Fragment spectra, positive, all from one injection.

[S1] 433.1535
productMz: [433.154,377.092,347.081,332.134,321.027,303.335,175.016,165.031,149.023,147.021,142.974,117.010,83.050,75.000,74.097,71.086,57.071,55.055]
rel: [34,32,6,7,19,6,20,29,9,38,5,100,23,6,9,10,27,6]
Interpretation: Neutral losses: C4H8 to 377.092. Small ions: 83.050 C5H7O+, 74.097 C4H12N+, 71.086 C5H11+. RT 5.1 min.

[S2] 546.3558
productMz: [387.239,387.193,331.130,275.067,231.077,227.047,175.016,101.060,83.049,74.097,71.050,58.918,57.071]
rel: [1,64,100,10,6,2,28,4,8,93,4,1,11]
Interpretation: Small ions: 83.049 C5H7O+, 74.097 C4H12N+. RT 5.3 min.

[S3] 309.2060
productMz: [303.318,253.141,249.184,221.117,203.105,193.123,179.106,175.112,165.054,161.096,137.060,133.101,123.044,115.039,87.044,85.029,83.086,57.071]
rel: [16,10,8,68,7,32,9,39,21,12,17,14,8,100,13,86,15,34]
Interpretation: C18H29O4+; most likely C18H28O4 as [M+H]+. No structure assigned. RT 5.5 min.
Peaks: 57.071 C4H9+ | 83.086 C6H11+ | 85.029 C4H5O2+ | 87.044 C4H7O2+ | 115.039 C5H7O3+ | 123.044 C7H7O2+ | 133.101 C10H13+ | 137.060 C8H9O2+ | 161.096 C11H13O+ | 165.054 C9H9O3+ | 175.112 C12H15O+ | 179.106 C11H15O2+ | 193.123 C12H17O2+ | 221.117 C13H17O3+ loss of C5H12O

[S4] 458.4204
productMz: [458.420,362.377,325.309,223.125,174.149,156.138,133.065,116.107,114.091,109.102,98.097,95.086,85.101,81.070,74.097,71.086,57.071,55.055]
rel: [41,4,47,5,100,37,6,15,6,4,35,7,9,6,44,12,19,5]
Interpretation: C27H56NO4+; most likely C27H55NO4 as [M+H]+. No structure assigned. Class: Fatty Acyls. RT 5.5 min.
Possible structures for C27H55NO4 [M+H]+ (probability): CCCCCCCCCCCCCCCCCC(=O)OC(C)CN(CC(C)O)CC(C)O (in silico) 10% | other 90%
Peaks: 55.055 C4H7+ | 57.071 C4H9+ | 71.086 C5H11+ | 74.097 C4H12N+ | 81.070 C6H9+ | 85.101 C6H13+ | 95.086 C7H11+ | 98.097 C6H12N+ | 109.102 C8H13+ | 114.091 C6H12NO+ | 116.107 C6H14NO+ | 133.065 C9H9O+ | 156.138 C9H18NO+ | 174.149 C9H20NO2+ | 458.420 C27H56NO4+ (precursor)

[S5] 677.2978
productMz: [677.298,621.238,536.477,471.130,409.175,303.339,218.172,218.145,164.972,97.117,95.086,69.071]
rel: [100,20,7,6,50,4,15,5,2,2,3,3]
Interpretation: Neutral losses: C4H8 to 621.238. Small ions: 95.086 C7H11+, 69.071 C5H9+. RT 5.6 min.

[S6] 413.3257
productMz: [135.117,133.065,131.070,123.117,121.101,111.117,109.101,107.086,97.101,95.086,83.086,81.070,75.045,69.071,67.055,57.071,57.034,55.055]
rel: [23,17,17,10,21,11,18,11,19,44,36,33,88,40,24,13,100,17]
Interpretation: C24H45O5+; most likely C24H44O5 as [M+H]+. No structure assigned. RT 5.9 min.
Peaks: 55.055 C4H7+ | 57.034 C3H5O+ | 57.071 C4H9+ | 67.055 C5H7+ | 69.071 C5H9+ | 75.045 C3H7O2+ | 81.070 C6H9+ | 83.086 C6H11+ | 95.086 C7H11+ | 97.101 C7H13+ | 107.086 C8H11+ | 109.101 C8H13+ | 111.117 C8H15+ | 121.101 C9H13+ | 123.117 C9H15+ | 131.070 C6H11O3+ | 133.065 C9H9O+ | 135.117 C10H15+

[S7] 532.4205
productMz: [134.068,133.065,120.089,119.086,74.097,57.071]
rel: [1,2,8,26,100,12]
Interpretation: Candidate ion formulas, none certain: C29H58NO7+ (69% of fragment height). If C29H58NO7+: fragment formulas: 119.086 C9H11+, 57.071 C4H9+. RT 6.0 min.

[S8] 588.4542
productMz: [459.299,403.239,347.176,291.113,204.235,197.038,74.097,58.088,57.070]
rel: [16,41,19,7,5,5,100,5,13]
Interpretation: Small ions: 74.097 C4H12N+, 57.070 C4H9+. RT 6.7 min.

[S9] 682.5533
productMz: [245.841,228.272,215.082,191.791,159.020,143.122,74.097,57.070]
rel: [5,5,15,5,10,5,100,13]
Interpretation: Small ions: 74.097 C4H12N+, 57.070 C4H9+. RT 7.4 min.

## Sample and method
Organism: Escherichia coli
Instrument: Q Exactive HF
Treatment: incubated with E. coli CutA
Extract: ethyl acetate, resuspended in 50% methanol
Strain: BW25113
Material: cell extract
Genotype: wild type
Title: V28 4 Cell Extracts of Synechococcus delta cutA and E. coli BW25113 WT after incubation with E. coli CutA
